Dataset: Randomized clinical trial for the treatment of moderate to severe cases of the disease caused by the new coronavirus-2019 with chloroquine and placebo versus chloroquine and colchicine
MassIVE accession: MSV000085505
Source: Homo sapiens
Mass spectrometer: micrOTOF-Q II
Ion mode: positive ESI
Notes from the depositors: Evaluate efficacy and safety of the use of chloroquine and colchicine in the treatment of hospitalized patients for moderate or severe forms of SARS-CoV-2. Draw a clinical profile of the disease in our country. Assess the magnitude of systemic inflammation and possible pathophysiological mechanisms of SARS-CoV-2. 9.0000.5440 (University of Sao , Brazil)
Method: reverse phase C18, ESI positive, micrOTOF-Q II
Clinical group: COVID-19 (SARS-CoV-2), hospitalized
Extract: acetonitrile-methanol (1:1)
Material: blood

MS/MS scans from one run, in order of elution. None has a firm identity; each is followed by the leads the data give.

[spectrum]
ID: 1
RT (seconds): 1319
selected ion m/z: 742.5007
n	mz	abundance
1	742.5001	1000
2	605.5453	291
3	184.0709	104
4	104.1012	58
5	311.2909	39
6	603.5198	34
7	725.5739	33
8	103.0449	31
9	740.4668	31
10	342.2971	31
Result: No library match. Tentative formulas, best first: C40H73NO9P+ (score 0.25, explains 49%).

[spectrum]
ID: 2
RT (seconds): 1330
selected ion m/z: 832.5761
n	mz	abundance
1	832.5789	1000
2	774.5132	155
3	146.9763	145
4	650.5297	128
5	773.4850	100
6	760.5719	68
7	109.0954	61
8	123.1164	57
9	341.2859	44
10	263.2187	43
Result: Best ion formula, uncertain: C48H83NO8P+. A better scan would help confirm this.

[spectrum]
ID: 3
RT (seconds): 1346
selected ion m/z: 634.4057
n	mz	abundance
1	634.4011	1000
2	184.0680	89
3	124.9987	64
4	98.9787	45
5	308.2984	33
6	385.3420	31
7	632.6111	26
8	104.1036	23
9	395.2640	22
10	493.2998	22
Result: Best ion formula, uncertain: C32H61NO9P+.
